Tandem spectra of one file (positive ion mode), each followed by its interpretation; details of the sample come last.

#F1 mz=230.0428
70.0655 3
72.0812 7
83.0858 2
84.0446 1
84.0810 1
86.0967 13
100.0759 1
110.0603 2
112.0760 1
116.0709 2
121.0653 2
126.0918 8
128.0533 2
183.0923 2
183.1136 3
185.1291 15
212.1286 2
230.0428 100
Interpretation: Tentative composition C10H9NNaO4+. Another ion of the same compound would help confirm this. Retention 117 s.

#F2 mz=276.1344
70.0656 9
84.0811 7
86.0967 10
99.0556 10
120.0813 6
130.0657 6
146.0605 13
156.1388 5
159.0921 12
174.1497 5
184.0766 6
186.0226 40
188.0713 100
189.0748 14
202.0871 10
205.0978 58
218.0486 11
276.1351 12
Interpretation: Tentatively Alanyl-tryptophan, CC(N)C(=O)NC(Cc1c[nH]c2ccccc12)C(=O)O or a related isomer (C14H17N3O3, [M+H]+). Class: Carboxylic acids and derivatives. Retention 118 s.
Possible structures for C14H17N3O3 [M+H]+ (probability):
0.70 Alanyl-tryptophan, CC(N)C(=O)NC(Cc1c[nH]c2ccccc12)C(=O)O
0.30 other
Peaks:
276.1351 C14H18N3O3+ precursor
205.0978 C11H13N2O2+ loss of C3H5NO
202.0871 C12H12NO2+ loss of C2H6N2O
188.0713 C11H10NO2+ loss of C3H8N2O
184.0766 C12H10NO+ loss of C2H8N2O2
159.0921 C10H11N2+
146.0605 C9H8NO+
130.0657 C9H8N+
120.0813 C8H10N+
99.0556 C4H7N2O+
86.0967 C5H12N+
84.0811 C5H10N+
70.0656 C4H8N+

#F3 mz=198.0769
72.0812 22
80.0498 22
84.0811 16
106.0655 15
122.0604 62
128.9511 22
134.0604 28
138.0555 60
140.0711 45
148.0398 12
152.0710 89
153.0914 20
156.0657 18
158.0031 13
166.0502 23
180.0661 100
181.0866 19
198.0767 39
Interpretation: Tentative composition C9H12NO4+. Possibly formed in the source. Retention 118 s.
Peaks:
198.0767 C9H12NO4+ precursor
180.0661 C9H10NO3+ loss of H2O
166.0502 C8H8NO3+ loss of CH4O
156.0657 C7H10NO3+ loss of C2H2O
152.0710 C8H10NO2+ loss of CH2O2
148.0398 C8H6NO2+ loss of CH6O2
140.0711 C7H10NO2+ loss of C2H2O2
138.0555 C7H8NO2+ loss of C2H4O2
134.0604 C8H8NO+ loss of CH2O2 + H2O
122.0604 C7H8NO+ loss of C2H4O3
106.0655 C7H8N+ loss of C2H4O4
84.0811 C5H10N+
80.0498 C5H6N+

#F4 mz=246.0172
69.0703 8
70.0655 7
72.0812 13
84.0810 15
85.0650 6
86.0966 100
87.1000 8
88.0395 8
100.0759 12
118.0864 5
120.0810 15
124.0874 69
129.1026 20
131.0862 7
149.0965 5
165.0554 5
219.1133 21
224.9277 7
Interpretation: Low-mass fragments fit 88.0395 C3H6NO2+, 70.0655 C4H8N+. Retention 119 s.

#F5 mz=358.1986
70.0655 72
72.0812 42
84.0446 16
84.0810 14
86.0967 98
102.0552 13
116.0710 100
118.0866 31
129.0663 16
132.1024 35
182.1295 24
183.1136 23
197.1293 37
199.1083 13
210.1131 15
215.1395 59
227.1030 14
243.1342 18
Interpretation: Tentatively Ile-Glu-Pro, CCC(C)C(N)C(=O)NC(CCC(=O)O)C(=O)N1CCCC1C(=O)O or a related isomer (C16H27N3O6, [M+H]+). Class: Carboxylic acids and derivatives. Retention 119 s.
Possible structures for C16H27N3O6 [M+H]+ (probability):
0.09 Glu-Leu-Pro, CC(C)CC(NC(=O)C(N)CCC(=O)O)C(=O)N1CCCC1C(=O)O
0.05 Ile-Glu-Pro, CCC(C)C(N)C(=O)NC(CCC(=O)O)C(=O)N1CCCC1C(=O)O
0.04 Leu-Glu-Pro, CC(C)CC(N)C(=O)NC(CCC(=O)O)C(=O)N1CCCC1C(=O)O
0.03 Glu-Ile-Pro, CCC(C)C(NC(=O)C(N)CCC(=O)O)C(=O)N1CCCC1C(=O)O
0.79 other
Peaks:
243.1342 C11H19N2O4+
227.1030 C10H15N2O4+
215.1395 C10H19N2O3+
210.1131 C11H16NO3+
199.1083 C9H15N2O3+
197.1293 C10H17N2O2+
183.1136 C9H15N2O2+
182.1295 C9H16N3O+
132.1024 C6H14NO2+
129.0663 C5H9N2O2+
118.0866 C5H12NO2+
116.0710 C5H10NO2+
102.0552 C4H8NO2+
86.0967 C5H12N+
84.0810 C5H10N+
84.0446 C4H6NO+
72.0812 C4H10N+
70.0655 C4H8N+

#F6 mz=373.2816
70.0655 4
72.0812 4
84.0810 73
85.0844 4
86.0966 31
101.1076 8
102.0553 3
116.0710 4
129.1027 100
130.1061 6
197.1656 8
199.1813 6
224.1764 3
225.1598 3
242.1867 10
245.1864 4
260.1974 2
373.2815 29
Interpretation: Tentatively Lys-Ile-Leu, CCC(C)C(NC(=O)C(N)CCCCN)C(=O)NC(CC(C)C)C(=O)O or a related isomer (C18H36N4O4, [M+H]+). Class: Polypeptides. Retention 121 s.
Peaks:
373.2815 C18H37N4O4+ precursor
242.1867 C12H24N3O2+
199.1813 C11H23N2O+
197.1656 C11H21N2O+
129.1027 C6H13N2O+
101.1076 C5H13N2+
86.0966 C5H12N+
84.0810 C5H10N+

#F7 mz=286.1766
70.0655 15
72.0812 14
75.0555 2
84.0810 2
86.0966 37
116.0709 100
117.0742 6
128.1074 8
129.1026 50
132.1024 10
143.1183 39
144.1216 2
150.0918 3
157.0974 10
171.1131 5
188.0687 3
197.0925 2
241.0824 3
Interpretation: Tentatively Gly-Ile-Pro, CCC(C)C(NC(=O)CN)C(=O)N1CCCC1C(=O)O or a related isomer (C13H23N3O4, [M+H]+). Class: Carboxylic acids and derivatives. Retention 123 s.
Possible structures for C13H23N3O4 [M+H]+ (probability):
0.51 Gly-Ile-Pro, CCC(C)C(NC(=O)CN)C(=O)N1CCCC1C(=O)O
0.07 Gly-Leu-Pro, CC(C)CC(NC(=O)CN)C(=O)N1CCCC1C(=O)O
0.42 other
Peaks:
171.1131 C8H15N2O2+
157.0974 C7H13N2O2+
143.1183 C7H15N2O+
132.1024 C6H14NO2+
129.1026 C6H13N2O+
128.1074 C7H14NO+
116.0709 C5H10NO2+
86.0966 C5H12N+
72.0812 C4H10N+
70.0655 C4H8N+

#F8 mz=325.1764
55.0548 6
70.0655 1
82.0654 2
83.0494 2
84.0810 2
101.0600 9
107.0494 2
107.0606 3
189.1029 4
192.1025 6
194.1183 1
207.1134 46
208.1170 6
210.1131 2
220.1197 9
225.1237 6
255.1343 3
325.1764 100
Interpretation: Tentative composition C16H25N2O5+. This spectrum alone may not be enough to confirm it. Retention 123 s.
Peaks:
325.1764 C16H25N2O5+ precursor
255.1343 C12H19N2O4+ loss of C4H6O
225.1237 C11H17N2O3+
210.1131 C11H16NO3+
207.1134 C11H15N2O2+
192.1025 C11H14NO2+
189.1029 C11H13N2O+
107.0606 C6H7N2+
101.0600 C5H9O2+
55.0548 C4H7+

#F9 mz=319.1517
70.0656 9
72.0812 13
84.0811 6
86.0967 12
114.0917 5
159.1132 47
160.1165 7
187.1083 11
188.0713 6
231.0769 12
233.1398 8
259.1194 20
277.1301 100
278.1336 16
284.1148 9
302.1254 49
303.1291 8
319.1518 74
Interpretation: Tentative composition C14H19N6O3+. A better scan would help confirm this. Retention 124 s.
Peaks:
319.1518 C14H19N6O3+ precursor
302.1254 C14H16N5O3+ loss of NH3
284.1148 C14H14N5O2+ loss of H2O + NH3
277.1301 C13H17N4O3+ loss of CH2N2
259.1194 C13H15N4O2+ loss of CH4N2O
233.1398 C12H17N4O+ loss of C2H2N2O2
231.0769 C12H11N2O3+ loss of C2H8N4
188.0713 C11H10NO2+
187.1083 C8H15N2O3+
159.1132 C7H15N2O2+
114.0917 C6H12NO+
86.0967 C5H12N+
84.0811 C5H10N+
72.0812 C4H10N+
70.0656 C4H8N+

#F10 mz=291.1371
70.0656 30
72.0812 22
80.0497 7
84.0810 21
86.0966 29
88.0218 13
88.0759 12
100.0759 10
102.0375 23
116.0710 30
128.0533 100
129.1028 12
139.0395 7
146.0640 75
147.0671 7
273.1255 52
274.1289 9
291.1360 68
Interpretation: Low-mass fragments fit 129.1028 C6H13N2O+, 116.0710 C5H10NO2+, 100.0759 C5H10NO+, 88.0759 C4H10NO+, 86.0966 C5H12N+, 84.0810 C5H10N+, 80.0497 C5H6N+, 72.0812 C4H10N+, 70.0656 C4H8N+. Commonly read as 86.0966 (leucine or isoleucine immonium), 84.0810 (lysine or pipecolate immonium), 70.0656 (proline immonium), though other structures fit. Retention 124 s.

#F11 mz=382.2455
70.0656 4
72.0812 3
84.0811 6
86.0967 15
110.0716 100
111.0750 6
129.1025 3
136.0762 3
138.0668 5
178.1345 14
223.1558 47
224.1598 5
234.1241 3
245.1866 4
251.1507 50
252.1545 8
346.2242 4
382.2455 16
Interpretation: Tentatively CCC(C)C(NC(=O)C(NC(=O)C(N)Cc1cnc[nH]1)C(C)CC)C(=O)O or a related isomer (C18H31N5O4, [M+H]+). Class: Polypeptides. Retention 125 s.
Possible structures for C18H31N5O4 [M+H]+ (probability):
0.16 CC(C)CC(NC(=O)C(CC(C)C)NC(=O)C(N)Cc1cnc[nH]1)C(=O)O
0.08 CCC(C)C(NC(=O)C(CC(C)C)NC(=O)C(N)Cc1cnc[nH]1)C(=O)O
0.08 CCC(C)C(NC(=O)C(NC(=O)C(N)Cc1cnc[nH]1)C(C)CC)C(=O)O
0.06 CCC(C)C(NC(=O)C(N)Cc1cnc[nH]1)C(=O)NC(CC(C)C)C(=O)O
0.62 other
Peaks:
382.2455 C18H32N5O4+ precursor
251.1507 C12H19N4O2+
223.1558 C11H19N4O+
178.1345 C10H16N3+
138.0668 C6H8N3O+
110.0716 C5H8N3+
86.0967 C5H12N+
84.0811 C5H10N+

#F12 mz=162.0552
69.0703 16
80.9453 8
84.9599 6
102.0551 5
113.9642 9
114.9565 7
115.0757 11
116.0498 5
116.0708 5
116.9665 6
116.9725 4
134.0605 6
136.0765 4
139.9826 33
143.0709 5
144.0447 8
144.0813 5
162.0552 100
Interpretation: Ion C9H8NO2+, likely [M+H]+ of C9H7NO2; structure open. Retention 126 s.

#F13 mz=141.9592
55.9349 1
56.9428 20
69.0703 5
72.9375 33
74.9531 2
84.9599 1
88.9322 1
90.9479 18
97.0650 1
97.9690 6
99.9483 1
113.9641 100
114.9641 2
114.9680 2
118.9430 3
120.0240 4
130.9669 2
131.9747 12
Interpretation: Likely inorganic or metal-containing ion. Retention 126 s.

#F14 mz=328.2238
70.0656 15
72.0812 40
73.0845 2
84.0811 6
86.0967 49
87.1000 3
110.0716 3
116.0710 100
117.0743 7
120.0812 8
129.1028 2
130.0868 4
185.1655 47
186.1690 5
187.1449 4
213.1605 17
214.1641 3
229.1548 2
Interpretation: Tentatively Leu-Val-Pro, CC(C)CC(N)C(=O)NC(C(=O)N1CCCC1C(=O)O)C(C)C or a related isomer (C16H29N3O4, [M+H]+). Class: Carboxylic acids and derivatives. Retention 128 s.
Possible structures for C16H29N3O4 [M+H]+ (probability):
0.10 Ile-Val-Pro, CCC(C)C(N)C(=O)NC(C(=O)N1CCCC1C(=O)O)C(C)C
0.08 Val-Ile-Pro, CCC(C)C(NC(=O)C(N)C(C)C)C(=O)N1CCCC1C(=O)O
0.06 Leu-Val-Pro, CC(C)CC(N)C(=O)NC(C(=O)N1CCCC1C(=O)O)C(C)C
0.04 Val-Leu-Pro, CC(C)CC(NC(=O)C(N)C(C)C)C(=O)N1CCCC1C(=O)O
0.72 other
Peaks:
213.1605 C11H21N2O2+
187.1449 C9H19N2O2+
185.1655 C10H21N2O+
120.0812 C8H10N+
116.0710 C5H10NO2+
86.0967 C5H12N+
84.0811 C5H10N+
72.0812 C4H10N+
70.0656 C4H8N+

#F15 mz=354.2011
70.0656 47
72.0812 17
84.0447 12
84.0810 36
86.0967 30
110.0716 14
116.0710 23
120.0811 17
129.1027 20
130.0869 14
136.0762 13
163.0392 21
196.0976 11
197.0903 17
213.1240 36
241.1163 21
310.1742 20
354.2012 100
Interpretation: Tentatively Val-Thr-Ile, CCC(C)C(NC(=O)C(NC(=O)C(N)C(C)C)C(C)O)C(=O)O or a related isomer (C15H29N3O5, [M+Na]+). Another ion of the same compound would help confirm this. Retention 129 s.
Peaks:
354.2012 C15H29N3NaO5+ precursor
310.1742 C13H25N3NaO4+ loss of C2H4O
241.1163 C9H18N2NaO4+
213.1240 C10H17N2O3+
197.0903 C7H14N2NaO3+
196.0976 C10H14NO3+
163.0392 C9H7O3+
136.0762 C8H10NO+
130.0869 C6H12NO2+
129.1027 C6H13N2O+
120.0811 C8H10N+
116.0710 C5H10NO2+
110.0716 C5H8N3+
86.0967 C5H12N+
84.0810 C5H10N+
84.0447 C4H6NO+
72.0812 C4H10N+
70.0656 C4H8N+

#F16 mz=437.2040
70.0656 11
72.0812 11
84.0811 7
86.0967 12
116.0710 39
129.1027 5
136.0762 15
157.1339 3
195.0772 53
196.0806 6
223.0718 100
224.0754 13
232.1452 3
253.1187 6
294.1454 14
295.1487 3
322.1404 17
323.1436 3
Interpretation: Tentative composition C20H29N4O7+. Retention 129 s.
Peaks:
322.1404 C15H20N3O5+
294.1454 C14H20N3O4+
253.1187 C12H17N2O4+
223.0718 C10H11N2O4+
195.0772 C9H11N2O3+
136.0762 C8H10NO+
129.1027 C6H13N2O+
116.0710 C5H10NO2+
86.0967 C5H12N+
84.0811 C5H10N+
72.0812 C4H10N+
70.0656 C4H8N+

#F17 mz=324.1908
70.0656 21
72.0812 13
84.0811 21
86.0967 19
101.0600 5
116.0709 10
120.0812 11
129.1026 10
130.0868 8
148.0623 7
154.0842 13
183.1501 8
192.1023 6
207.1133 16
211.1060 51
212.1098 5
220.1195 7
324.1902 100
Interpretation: Ion C14H27N3NaO4+, likely [M+Na]+ of C14H27N3O4; structure open. Retention 129 s.
Peaks:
324.1902 C14H27N3NaO4+ precursor
211.1060 C8H16N2NaO3+
207.1133 C11H15N2O2+
192.1023 C11H14NO2+
183.1501 C10H19N2O+
154.0842 C6H13NNaO2+
130.0868 C6H12NO2+
129.1026 C6H13N2O+
120.0812 C8H10N+
116.0709 C5H10NO2+
101.0600 C5H9O2+
86.0967 C5H12N+
84.0811 C5H10N+
72.0812 C4H10N+
70.0656 C4H8N+

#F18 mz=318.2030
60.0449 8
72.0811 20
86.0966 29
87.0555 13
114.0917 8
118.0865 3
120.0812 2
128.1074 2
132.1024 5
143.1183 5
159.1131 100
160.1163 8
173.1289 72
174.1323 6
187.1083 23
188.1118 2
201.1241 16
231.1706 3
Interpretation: Tentatively Ser-Val-Leu, CC(C)CC(NC(=O)C(NC(=O)C(N)CO)C(C)C)C(=O)O or a related isomer (C14H27N3O5, [M+H]+). Class: Carboxylic acids and derivatives. Retention 129 s.
Possible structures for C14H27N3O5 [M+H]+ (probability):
0.20 Ser-Val-Ile, CCC(C)C(NC(=O)C(NC(=O)C(N)CO)C(C)C)C(=O)O
0.15 Ser-Val-Leu, CC(C)CC(NC(=O)C(NC(=O)C(N)CO)C(C)C)C(=O)O
0.07 Ser-Leu-Val, CC(C)CC(NC(=O)C(N)CO)C(=O)NC(C(=O)O)C(C)C
0.58 other
Peaks:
201.1241 C9H17N2O3+
187.1083 C8H15N2O3+
173.1289 C8H17N2O2+
159.1131 C7H15N2O2+
143.1183 C7H15N2O+
132.1024 C6H14NO2+
114.0917 C6H12NO+
87.0555 C3H7N2O+
86.0966 C5H12N+
72.0811 C4H10N+
60.0449 C2H6NO+

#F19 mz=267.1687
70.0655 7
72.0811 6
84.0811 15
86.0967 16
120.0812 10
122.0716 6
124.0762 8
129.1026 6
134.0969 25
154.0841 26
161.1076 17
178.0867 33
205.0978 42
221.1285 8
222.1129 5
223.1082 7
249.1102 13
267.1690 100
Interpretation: Ion C12H24N2NaO3+, likely [M+Na]+ of C12H24N2O3; structure open. Retention 130 s.
Possible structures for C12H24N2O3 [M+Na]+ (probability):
0.09 Leucylleucine, CC(C)CC(N)C(=O)NC(CC(C)C)C(=O)O
0.06 H-Ile-Leu-OH, CCC(C)C(N)C(=O)NC(CC(C)C)C(=O)O
0.05 Isoleucylisoleucine, CCC(C)C(N)C(=O)NC(C(=O)O)C(C)CC
0.80 other
Peaks:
267.1690 C12H24N2NaO3+ precursor
161.1076 C10H13N2+
154.0841 C6H13NNaO2+
134.0969 C9H12N+
129.1026 C6H13N2O+
124.0762 C7H10NO+
120.0812 C8H10N+
86.0967 C5H12N+
84.0811 C5H10N+
72.0811 C4H10N+
70.0655 C4H8N+

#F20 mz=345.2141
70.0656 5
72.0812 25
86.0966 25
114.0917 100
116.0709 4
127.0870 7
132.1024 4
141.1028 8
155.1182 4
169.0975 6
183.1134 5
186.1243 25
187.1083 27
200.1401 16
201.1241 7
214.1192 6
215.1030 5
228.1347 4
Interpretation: Ion C15H29N4O5+, likely [M+H]+ of C15H28N4O5; structure open. Retention 130 s.
Peaks:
215.1030 C9H15N2O4+
214.1192 C9H16N3O3+
201.1241 C9H17N2O3+
200.1401 C9H18N3O2+
187.1083 C8H15N2O3+
186.1243 C8H16N3O2+
183.1134 C9H15N2O2+
169.0975 C8H13N2O2+
141.1028 C7H13N2O+
132.1024 C6H14NO2+
127.0870 C6H11N2O+
116.0709 C5H10NO2+
114.0917 C6H12NO+
86.0966 C5H12N+
72.0812 C4H10N+
70.0656 C4H8N+

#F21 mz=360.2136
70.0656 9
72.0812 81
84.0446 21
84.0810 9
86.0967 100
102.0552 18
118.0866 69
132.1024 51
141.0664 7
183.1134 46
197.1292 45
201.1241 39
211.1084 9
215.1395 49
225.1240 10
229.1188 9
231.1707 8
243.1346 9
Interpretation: Tentatively Glu-Ile-Val, CCC(C)C(NC(=O)C(N)CCC(=O)O)C(=O)NC(C(=O)O)C(C)C or a related isomer (C16H29N3O6, [M+H]+). Class: Polypeptides. Retention 131 s.
Possible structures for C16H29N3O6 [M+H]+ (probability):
0.34 Glu-Ile-Val, CCC(C)C(NC(=O)C(N)CCC(=O)O)C(=O)NC(C(=O)O)C(C)C
0.09 Glu-Leu-Val, CC(C)CC(NC(=O)C(N)CCC(=O)O)C(=O)NC(C(=O)O)C(C)C
0.57 other
Peaks:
243.1346 C11H19N2O4+
231.1707 C11H23N2O3+
229.1188 C10H17N2O4+
225.1240 C11H17N2O3+
215.1395 C10H19N2O3+
211.1084 C10H15N2O3+
201.1241 C9H17N2O3+
197.1292 C10H17N2O2+
183.1134 C9H15N2O2+
141.0664 C6H9N2O2+
132.1024 C6H14NO2+
118.0866 C5H12NO2+
102.0552 C4H8NO2+
86.0967 C5H12N+
84.0810 C5H10N+
84.0446 C4H6NO+
72.0812 C4H10N+
70.0656 C4H8N+

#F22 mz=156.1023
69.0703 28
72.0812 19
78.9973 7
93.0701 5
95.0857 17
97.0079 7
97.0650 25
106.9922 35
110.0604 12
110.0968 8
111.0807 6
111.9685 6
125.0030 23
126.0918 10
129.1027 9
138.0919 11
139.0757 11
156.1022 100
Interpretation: Ion C8H14NO2+, likely [M+H]+ of C8H13NO2; structure open. Retention 132 s.
Peaks:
156.1022 C8H14NO2+ precursor
139.0757 C8H11O2+ loss of NH3
138.0919 C8H12NO+ loss of H2O
126.0918 C7H12NO+ loss of CH2O
111.0807 C7H11O+ loss of CH3NO
110.0968 C7H12N+ loss of CH2O2
110.0604 C6H8NO+ loss of C2H6O
97.0650 C6H9O+ loss of C2H5NO
95.0857 C7H11+ loss of CH3NO2
93.0701 C7H9+ loss of CH5NO2
72.0812 C4H10N+ loss of C4H4O2
69.0703 C5H9+ loss of C3H5NO2

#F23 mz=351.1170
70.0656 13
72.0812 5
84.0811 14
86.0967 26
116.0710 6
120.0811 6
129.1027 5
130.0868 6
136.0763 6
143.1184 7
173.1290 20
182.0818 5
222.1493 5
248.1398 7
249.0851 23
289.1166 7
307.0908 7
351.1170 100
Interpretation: Ion C14H20N2NaO7+, likely [M+Na]+ of C14H20N2O7; structure open. Retention 134 s.
Possible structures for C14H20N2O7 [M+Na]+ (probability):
0.46 COC1=C(NC(C(=O)O)C(C)O)CC(CO)=CC1=NCC(=O)O
0.15 CC=C(NC1=C(OC)C(=NCC(=O)O)CC(O)(CO)C1)C(=O)O
0.39 other
Peaks:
351.1170 C14H20N2NaO7+ precursor
307.0908 C12H16N2NaO6+ loss of C2H4O
289.1166 C13H18N2NaO4+ loss of CH2O3
249.0851 C10H14N2NaO4+
182.0818 C9H12NO3+
173.1290 C8H17N2O2+
143.1184 C7H15N2O+
136.0763 C8H10NO+
130.0868 C6H12NO2+
129.1027 C6H13N2O+
120.0811 C8H10N+
116.0710 C5H10NO2+
86.0967 C5H12N+
84.0811 C5H10N+
72.0812 C4H10N+
70.0656 C4H8N+

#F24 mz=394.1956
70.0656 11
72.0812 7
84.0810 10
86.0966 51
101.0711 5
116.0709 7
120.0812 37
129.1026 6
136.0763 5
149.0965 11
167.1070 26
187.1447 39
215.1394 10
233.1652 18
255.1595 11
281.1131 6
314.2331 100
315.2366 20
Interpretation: Low-mass fragments fit 149.0965 C10H13O+, 129.1026 C6H13N2O+, 120.0812 C8H10N+, 116.0709 C5H10NO2+, 86.0966 C5H12N+, 84.0810 C5H10N+, 72.0812 C4H10N+, 70.0656 C4H8N+. Commonly read as 120.0812 (phenylalanine immonium), 86.0966 (leucine or isoleucine immonium), though other structures fit. Retention 135 s.

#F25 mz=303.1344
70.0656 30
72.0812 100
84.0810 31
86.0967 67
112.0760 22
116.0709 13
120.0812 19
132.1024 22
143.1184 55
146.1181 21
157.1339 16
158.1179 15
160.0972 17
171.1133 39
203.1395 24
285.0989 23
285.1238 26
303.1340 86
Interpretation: Ion C16H19N2O4+, likely [M+H]+ of C16H18N2O4; structure open. A better scan would help confirm this. Retention 137 s.
Peaks:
303.1340 C16H19N2O4+ precursor
285.1238 C16H17N2O3+ loss of H2O
171.1133 C8H15N2O2+
160.0972 C7H14NO3+
132.1024 C6H14NO2+
120.0812 C8H10N+
116.0709 C5H10NO2+
112.0760 C6H10NO+
86.0967 C5H12N+
84.0810 C5H10N+
72.0812 C4H10N+
70.0656 C4H8N+

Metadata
Sample origin: Homo sapiens
MS platform: Q Exactive
Study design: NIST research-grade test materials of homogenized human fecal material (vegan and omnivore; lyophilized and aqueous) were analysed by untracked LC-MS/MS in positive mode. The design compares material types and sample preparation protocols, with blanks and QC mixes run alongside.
Material: feces
Method: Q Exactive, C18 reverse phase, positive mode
Extract: methanol-water (1:1)
Treatment: omnivore diet
Material form: lyophilized
Project: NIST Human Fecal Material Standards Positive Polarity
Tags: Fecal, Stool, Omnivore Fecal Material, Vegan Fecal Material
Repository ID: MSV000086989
